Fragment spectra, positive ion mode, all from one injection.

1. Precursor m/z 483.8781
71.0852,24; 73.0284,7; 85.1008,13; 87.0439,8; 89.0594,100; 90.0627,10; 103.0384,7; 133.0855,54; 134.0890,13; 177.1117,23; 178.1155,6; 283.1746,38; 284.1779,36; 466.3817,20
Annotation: Small ions: 103.0384 C4H7O3+, 89.0594 C4H9O2+, 87.0439 C4H7O2+, 85.1008 C6H13+, 73.0284 C3H5O2+, 71.0852 C5H11+. The spectrum may be mixed. Observed at 13.7 min. Collision energy 35.

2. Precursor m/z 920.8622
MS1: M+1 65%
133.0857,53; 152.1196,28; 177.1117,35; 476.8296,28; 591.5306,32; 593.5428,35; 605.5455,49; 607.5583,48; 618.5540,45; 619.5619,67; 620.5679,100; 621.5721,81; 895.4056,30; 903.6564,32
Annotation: Composition C58H114NO6+; not identified further. Observed at 13.6 min. Collision energy 35.

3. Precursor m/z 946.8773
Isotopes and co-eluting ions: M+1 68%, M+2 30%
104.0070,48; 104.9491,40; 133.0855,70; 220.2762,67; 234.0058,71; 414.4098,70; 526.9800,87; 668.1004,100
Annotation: Ion formula probably C60H116NO6+. Much of the strong signal is not assigned to this ion. Observed at 13.6 min. Collision energy 35.

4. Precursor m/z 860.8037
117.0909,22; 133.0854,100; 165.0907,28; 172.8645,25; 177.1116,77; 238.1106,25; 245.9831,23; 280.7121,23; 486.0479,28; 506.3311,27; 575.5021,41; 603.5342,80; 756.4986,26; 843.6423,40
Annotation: C55H106NO5+; most likely C55H102O5 as [M+NH4]+. No structure assigned. Likely class: Glycerolipids. This scan alone may not settle the call. Observed at 13.6 min. Collision energy 35.
Peak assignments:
603.5342 = C39H71O4+
575.5021 = C37H67O4+
165.0907 = C10H13O2+
117.0909 = C6H13O2+

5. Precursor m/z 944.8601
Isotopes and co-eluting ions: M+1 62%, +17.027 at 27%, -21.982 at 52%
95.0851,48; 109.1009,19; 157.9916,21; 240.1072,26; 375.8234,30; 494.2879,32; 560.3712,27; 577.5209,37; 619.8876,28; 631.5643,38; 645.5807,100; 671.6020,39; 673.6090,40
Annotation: Ion formula probably C60H114NO6+. Likely class: Glycerolipids. Observed at 13.7 min. Collision energy 35.
Peak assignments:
673.6090 = C44H81O4+
645.5807 = C42H77O4+
631.5643 = C41H75O4+
109.1009 = C8H13+
95.0851 = C7H11+

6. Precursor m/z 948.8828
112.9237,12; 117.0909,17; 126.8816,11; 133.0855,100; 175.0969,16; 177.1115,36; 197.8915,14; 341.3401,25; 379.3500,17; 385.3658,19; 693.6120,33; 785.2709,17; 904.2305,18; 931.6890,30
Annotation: Ion formula probably C60H116NO6+. Observed at 13.6 min. Collision energy 35.

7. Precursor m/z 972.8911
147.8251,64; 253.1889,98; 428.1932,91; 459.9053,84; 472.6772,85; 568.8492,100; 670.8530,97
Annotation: Ion formula probably C62H118NO6+. This scan alone may not settle the call. Much of the strong signal is not assigned to this ion. Observed at 13.6 min. Collision energy 35.

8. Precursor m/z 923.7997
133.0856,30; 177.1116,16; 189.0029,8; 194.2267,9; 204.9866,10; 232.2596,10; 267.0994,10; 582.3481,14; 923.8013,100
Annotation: Composition C58H108NaO6+; not identified further. Another ion of the same compound would help confirm this. Observed at 13.6 min. Collision energy 35.

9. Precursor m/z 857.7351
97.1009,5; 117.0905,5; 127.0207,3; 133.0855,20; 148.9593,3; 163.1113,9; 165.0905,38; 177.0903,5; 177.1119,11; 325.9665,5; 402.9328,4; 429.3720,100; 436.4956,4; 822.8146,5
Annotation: The ion at 429.3720 would be the monomer if this is a proton-bound dimer. Small ions: 163.1113 C11H15O+, 117.0905 C6H13O2+. The spectrum may be mixed. Observed at 13.6 min. Collision energy 35.

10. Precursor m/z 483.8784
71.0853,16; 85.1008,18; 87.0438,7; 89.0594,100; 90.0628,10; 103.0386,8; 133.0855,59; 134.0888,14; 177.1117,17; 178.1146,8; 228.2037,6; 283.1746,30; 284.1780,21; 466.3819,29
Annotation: Small ions: 103.0386 C4H7O3+, 89.0594 C4H9O2+, 87.0438 C4H7O2+, 85.1008 C6H13+, 71.0853 C5H11+. The spectrum may be mixed. Observed at 13.6 min. Collision energy 35.

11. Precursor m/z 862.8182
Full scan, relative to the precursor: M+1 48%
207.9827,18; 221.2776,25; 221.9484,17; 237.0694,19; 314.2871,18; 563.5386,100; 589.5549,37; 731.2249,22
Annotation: Ion formula probably C55H108NO5+. Observed at 13.6 min. Collision energy 35.
Peak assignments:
589.5549 = C39H73O3+
563.5386 = C37H71O3+

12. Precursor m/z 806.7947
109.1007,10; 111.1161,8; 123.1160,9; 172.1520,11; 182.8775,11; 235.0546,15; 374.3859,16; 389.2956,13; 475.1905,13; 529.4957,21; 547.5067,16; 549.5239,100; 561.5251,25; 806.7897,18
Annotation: Small ions: 123.1160 C9H15+, 111.1161 C8H15+, 109.1007 C8H13+. Observed at 13.6 min. Collision energy 35.

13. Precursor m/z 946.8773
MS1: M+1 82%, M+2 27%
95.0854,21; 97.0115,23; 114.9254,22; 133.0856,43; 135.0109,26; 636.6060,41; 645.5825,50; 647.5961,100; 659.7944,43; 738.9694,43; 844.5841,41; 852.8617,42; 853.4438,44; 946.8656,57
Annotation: Ion formula probably C60H116NO6+. Observed at 13.7 min. Collision energy 35.

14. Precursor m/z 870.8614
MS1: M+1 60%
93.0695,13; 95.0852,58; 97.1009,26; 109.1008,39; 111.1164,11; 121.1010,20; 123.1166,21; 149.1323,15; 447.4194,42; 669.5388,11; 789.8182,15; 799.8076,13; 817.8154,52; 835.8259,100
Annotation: C58H112NO3+; most likely C58H108O3 as [M+NH4]+. No structure assigned. Observed at 13.7 min. Collision energy 35.
Peak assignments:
835.8259 = C58H107O2+
817.8154 = C58H105O+
789.8182 = C57H105+
447.4194 = C30H55O2+
149.1323 = C11H17+
123.1166 = C9H15+
121.1010 = C9H13+
111.1164 = C8H15+
109.1008 = C8H13+
97.1009 = C7H13+
95.0852 = C7H11+
93.0695 = C7H9+

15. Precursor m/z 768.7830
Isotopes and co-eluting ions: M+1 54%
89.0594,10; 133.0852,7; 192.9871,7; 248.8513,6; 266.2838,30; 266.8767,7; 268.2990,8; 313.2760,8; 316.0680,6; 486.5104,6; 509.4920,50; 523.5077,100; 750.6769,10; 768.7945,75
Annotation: Ion formula probably C49H102NO4+. Much of the strong signal is not assigned to this ion. Observed at 13.7 min. Collision energy 35.

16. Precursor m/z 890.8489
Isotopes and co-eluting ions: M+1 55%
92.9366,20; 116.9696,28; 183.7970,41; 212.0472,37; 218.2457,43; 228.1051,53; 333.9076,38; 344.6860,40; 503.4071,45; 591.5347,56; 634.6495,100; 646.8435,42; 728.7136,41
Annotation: Composition C57H112NO5+; not identified further. This scan alone may not settle the call. Much of the strong signal is not assigned to this ion. Observed at 13.7 min. Collision energy 35.

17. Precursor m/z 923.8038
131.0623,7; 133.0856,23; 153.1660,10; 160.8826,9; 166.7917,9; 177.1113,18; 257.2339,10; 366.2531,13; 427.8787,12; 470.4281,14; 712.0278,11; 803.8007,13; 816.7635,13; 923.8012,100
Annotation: Composition C58H108NaO6+; not identified further. Another ion of the same compound would help confirm this. Observed at 13.5 min. Collision energy 35.

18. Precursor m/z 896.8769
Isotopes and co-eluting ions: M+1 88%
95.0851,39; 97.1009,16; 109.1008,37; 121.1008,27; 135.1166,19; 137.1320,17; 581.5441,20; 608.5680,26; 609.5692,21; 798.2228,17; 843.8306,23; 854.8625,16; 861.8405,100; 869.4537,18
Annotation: Neutral losses: H2O + NH3 to 861.8405. Small ions: 137.1320 C10H17+, 135.1166 C10H15+, 121.1008 C9H13+, 109.1008 C8H13+, 97.1009 C7H13+, 95.0851 C7H11+. Observed at 13.7 min. Collision energy 35.

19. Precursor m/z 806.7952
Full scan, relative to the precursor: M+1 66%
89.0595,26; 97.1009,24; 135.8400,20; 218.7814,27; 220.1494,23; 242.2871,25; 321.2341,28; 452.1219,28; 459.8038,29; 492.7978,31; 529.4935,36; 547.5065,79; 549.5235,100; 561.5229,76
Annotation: Small ions: 97.1009 C7H13+, 89.0595 C4H9O2+. Observed at 13.7 min. Collision energy 35.

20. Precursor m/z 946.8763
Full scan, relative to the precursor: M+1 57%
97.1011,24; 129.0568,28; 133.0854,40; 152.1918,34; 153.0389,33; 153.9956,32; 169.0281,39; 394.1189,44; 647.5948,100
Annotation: Ion formula probably C60H116NO6+. Observed at 13.7 min. Collision energy 35.
Peak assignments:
647.5948 = C42H79O4+
153.0389 = C4H9O6+
97.1011 = C7H13+

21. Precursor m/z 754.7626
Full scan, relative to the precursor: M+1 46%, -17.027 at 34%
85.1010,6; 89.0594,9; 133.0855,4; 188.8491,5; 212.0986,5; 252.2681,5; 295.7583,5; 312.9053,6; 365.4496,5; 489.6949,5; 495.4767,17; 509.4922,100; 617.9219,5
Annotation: Small ions: 89.0594 C4H9O2+, 85.1010 C6H13+. Observed at 13.6 min. Collision energy 35.

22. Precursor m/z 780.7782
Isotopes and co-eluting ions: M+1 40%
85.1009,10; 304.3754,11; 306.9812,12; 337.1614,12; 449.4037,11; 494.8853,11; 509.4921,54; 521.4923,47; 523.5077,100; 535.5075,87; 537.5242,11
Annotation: Ion formula probably C50H102NO4+. Observed at 13.6 min. Collision energy 35.

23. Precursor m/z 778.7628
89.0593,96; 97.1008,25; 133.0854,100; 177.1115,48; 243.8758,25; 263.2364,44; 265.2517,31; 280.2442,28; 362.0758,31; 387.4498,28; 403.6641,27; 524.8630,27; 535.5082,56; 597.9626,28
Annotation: Small ions: 97.1008 C7H13+, 89.0593 C4H9O2+. The spectrum may be mixed. Observed at 13.6 min. Collision energy 35.

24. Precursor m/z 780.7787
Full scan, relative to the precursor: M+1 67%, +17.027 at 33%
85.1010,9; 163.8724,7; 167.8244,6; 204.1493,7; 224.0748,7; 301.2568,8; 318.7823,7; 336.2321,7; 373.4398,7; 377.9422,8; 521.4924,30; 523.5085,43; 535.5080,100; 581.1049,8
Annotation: Ion formula probably C50H102NO4+. Much of the strong signal is not assigned to this ion. Observed at 13.7 min. Collision energy 35.

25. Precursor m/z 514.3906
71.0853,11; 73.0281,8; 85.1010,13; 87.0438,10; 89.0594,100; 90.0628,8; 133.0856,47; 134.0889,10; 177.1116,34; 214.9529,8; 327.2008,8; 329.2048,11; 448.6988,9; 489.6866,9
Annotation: Small ions: 89.0594 C4H9O2+, 87.0438 C4H7O2+, 85.1010 C6H13+, 73.0281 C3H5O2+, 71.0853 C5H11+. The spectrum may be mixed. Observed at 13.7 min. Collision energy 35.

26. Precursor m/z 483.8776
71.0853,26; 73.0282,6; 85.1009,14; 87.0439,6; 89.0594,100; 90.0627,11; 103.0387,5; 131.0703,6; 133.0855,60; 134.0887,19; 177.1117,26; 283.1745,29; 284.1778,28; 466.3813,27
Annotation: Small ions: 131.0703 C6H11O3+, 103.0387 C4H7O3+, 89.0594 C4H9O2+, 87.0439 C4H7O2+, 85.1009 C6H13+, 73.0282 C3H5O2+, 71.0853 C5H11+. The spectrum may be mixed. Observed at 13.6 min. Collision energy 35.

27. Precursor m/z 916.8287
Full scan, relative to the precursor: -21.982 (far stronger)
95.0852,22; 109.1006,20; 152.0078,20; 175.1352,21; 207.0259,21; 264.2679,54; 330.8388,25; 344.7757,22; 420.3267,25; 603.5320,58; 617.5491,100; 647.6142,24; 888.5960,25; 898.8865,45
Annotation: Ion formula probably C58H110NO6+. Likely class: Glycerolipids. Observed at 13.6 min. Collision energy 35.
Peak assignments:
617.5491 = C40H73O4+
603.5320 = C39H71O4+
264.2679 = C18H34N+
175.1352 = C12H17N+•
109.1006 = C8H13+
95.0852 = C7H11+

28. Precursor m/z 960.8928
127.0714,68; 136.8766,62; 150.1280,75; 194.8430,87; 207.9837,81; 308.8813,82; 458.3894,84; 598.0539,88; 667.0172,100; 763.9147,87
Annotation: Ion formula probably C61H118NO6+. Much of the strong signal is not assigned to this ion. Observed at 13.7 min. Collision energy 35.

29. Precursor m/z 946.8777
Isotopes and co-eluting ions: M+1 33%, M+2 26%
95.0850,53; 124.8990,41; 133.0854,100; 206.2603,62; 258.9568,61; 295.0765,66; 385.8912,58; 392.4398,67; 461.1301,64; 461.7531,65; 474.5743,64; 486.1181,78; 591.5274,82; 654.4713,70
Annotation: Ion formula probably C60H116NO6+. Observed at 13.5 min. Collision energy 35.

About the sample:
Species: Homo sapiens
Mass spectrometer: Obitrap ID-X Tribrid
Study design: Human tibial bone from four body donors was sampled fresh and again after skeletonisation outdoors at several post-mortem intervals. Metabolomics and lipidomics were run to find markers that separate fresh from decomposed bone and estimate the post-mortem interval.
Material: tibial bone
Method: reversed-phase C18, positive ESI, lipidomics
Decomposition stage: Skeletonised
Clinical group: deceased body donor
Time: 219 days post-mortem
Dataset: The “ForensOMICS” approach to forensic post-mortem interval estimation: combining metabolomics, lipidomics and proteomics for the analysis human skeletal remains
